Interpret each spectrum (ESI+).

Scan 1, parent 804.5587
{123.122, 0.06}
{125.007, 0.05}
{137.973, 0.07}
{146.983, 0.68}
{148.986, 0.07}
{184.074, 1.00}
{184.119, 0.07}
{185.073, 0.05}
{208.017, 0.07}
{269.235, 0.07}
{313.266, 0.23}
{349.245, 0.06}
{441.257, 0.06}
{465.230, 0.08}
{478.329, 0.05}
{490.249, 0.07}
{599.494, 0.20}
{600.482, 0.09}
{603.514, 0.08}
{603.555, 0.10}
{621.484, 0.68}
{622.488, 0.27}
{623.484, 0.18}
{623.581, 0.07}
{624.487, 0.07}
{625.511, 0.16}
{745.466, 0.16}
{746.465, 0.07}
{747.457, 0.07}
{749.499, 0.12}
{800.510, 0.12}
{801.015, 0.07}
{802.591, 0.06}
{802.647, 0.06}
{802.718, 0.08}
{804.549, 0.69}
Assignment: Ion formula probably C46H79NO8P+. Likely class: Glycerophospholipids. It comes off at 47.6 min.
Assigned peaks: m/z 146.983 C4H4O4P+; m/z 184.074 C5H15NO4P+; m/z 208.017 C9H7NO3P+; m/z 623.581 C43H75O2+; m/z 804.549 precursor

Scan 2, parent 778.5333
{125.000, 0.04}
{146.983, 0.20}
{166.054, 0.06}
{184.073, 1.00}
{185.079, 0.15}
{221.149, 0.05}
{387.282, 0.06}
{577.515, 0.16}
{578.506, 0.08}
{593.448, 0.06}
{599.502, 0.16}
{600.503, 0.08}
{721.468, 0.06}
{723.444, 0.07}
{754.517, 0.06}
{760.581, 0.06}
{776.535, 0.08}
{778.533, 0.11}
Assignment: Probably PC 36:6, C44H76NO8P, as [M+H]+. It comes off at 47.9 min.
Assigned peaks: m/z 125.000 C2H6O4P+; m/z 146.983 C4H4O4P+; m/z 184.073 C5H15NO4P+; m/z 778.533 precursor

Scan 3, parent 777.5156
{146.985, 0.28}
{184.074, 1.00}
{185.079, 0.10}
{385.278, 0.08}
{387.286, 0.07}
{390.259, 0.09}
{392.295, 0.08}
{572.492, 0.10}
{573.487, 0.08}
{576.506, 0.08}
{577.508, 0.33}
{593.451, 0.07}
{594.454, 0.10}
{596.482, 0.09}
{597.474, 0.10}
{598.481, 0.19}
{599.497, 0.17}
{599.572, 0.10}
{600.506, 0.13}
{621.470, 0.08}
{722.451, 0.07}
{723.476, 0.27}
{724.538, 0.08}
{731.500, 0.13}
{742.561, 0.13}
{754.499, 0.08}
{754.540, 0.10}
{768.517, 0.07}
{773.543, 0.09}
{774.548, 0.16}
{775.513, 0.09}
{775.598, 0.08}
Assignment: Ion formula probably C43H74N2O8P+. It comes off at 48.7 min.
Assigned peaks: m/z 146.985 C4H4O4P+; m/z 723.476 C39H68N2O8P+ (C4H6 lost)

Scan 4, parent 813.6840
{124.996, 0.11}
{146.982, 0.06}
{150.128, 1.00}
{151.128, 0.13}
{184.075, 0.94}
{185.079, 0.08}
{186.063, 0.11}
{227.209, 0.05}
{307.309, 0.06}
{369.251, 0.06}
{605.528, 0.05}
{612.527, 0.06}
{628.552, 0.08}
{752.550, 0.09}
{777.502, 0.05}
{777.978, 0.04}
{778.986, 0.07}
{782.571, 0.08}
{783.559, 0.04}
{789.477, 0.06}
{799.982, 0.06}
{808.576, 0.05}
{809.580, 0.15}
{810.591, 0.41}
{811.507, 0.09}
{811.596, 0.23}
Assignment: Likely formula C47H93N2O6P ([M+H]+, ion C47H94N2O6P+). Likely class: Sphingolipids. It comes off at 49.0 min.
Assigned peaks: m/z 150.128 C10H16N+; m/z 307.309 C20H39N2+

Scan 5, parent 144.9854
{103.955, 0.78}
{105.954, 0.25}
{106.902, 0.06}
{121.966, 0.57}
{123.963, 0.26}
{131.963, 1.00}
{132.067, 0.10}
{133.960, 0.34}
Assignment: Likely inorganic or metal-containing ion. It comes off at 49.2 min.

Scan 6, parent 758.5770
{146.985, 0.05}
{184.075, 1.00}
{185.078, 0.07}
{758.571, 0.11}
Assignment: A weak lead: PC 34:2, C42H80NO8P, [M+H]+. It comes off at 50.2 min.
Assigned peaks: m/z 146.985 C4H4O4P+; m/z 758.571 precursor

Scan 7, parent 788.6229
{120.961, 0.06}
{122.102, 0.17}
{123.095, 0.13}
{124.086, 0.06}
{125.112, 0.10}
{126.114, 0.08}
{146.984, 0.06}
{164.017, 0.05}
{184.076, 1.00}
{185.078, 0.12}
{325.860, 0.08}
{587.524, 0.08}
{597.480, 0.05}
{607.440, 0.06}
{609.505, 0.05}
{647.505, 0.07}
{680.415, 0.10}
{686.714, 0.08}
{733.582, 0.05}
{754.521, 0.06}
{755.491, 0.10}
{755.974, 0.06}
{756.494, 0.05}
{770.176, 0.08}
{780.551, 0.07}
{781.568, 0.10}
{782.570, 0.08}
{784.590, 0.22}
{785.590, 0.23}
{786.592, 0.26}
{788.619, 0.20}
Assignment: A weak lead: PC 36:1, C44H86NO8P, [M+H]+. It comes off at 50.3 min.
Assigned peaks: m/z 146.984 C4H4O4P+; m/z 607.440 C32H64O8P+; m/z 647.505 C36H72O7P+; m/z 733.582 C41H82O8P+ (C3H5N lost); m/z 788.619 precursor

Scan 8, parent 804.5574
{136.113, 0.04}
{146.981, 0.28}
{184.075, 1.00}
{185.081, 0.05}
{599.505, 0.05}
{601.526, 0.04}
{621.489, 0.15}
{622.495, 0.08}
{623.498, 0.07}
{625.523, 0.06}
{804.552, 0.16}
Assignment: Probably PC 38:7, C46H78NO8P, as [M+H]+. It comes off at 50.3 min.
Assigned peaks: m/z 136.113 C9H14N+; m/z 599.505 C39H67O4+; m/z 804.552 precursor

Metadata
Organism or sample type: Homo sapiens
MS platform: maXis
Study design: Metabolomics of human cystic fibrosis lung tissue samples analysed by mass spectrometry.
Sample: material: lung tissue; method: maXis instrument; clinical group: cystic fibrosis
Study: CysticFibrosis LungTissue
